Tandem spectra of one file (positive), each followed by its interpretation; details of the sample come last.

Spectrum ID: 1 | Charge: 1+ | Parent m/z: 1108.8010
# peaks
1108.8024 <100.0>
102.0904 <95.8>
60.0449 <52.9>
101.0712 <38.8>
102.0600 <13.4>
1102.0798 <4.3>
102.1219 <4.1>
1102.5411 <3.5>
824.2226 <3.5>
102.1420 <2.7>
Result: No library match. No confident formula. Fragments with one fitting formula: 101.0712 C4H9N2O+, 60.0449 C2H6NO+. Retention time: 9.1 min.

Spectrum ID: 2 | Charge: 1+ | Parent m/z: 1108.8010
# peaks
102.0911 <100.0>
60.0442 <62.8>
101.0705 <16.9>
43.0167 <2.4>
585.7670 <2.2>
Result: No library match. No confident formula. Fragments with one fitting formula: 101.0705 C4H9N2O+, 60.0442 C2H6NO+. Retention time: 9.2 min.

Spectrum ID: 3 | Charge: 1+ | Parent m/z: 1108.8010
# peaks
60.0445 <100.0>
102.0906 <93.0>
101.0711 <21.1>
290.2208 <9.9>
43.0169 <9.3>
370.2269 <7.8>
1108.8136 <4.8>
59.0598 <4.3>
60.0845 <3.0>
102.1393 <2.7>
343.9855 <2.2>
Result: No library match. No confident formula. Fragments with one fitting formula: 101.0711 C4H9N2O+, 60.0445 C2H6NO+, 43.0169 C2H3O+. Retention time: 9.2 min.

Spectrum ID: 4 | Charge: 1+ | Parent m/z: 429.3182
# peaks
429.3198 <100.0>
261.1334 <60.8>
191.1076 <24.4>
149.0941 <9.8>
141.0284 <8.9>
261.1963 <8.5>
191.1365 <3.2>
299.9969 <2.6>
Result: Tentative composition C22H46NaO6+. Retention time: 9.3 min.

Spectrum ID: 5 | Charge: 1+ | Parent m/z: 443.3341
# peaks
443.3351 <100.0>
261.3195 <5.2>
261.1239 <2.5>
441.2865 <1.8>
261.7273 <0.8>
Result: Tentative composition C23H48NaO6+. This scan alone may not settle the call. Retention time: 9.3 min.

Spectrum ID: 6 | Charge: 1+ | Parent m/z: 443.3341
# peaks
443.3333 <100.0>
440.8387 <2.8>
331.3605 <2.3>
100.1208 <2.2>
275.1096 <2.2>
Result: Tentative composition C23H48NaO6+. This scan alone may not settle the call. Retention time: 9.3 min.

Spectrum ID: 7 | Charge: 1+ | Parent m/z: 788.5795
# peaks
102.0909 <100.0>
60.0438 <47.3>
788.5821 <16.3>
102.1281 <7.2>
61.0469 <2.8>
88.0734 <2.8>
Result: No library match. No confident formula. Fragments with one fitting formula: 102.1281 C6H16N+, 60.0438 C2H6NO+. Retention time: 9.5 min.

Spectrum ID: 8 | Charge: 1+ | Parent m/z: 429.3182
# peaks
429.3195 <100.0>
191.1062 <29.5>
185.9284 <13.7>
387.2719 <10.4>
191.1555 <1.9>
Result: Tentative composition C22H46NaO6+. This scan alone may not settle the call. Retention time: 9.5 min.

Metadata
Organism: Thapsia garganica
Preparation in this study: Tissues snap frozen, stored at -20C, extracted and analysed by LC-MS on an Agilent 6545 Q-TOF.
Project: Thapsia Chemical Defense
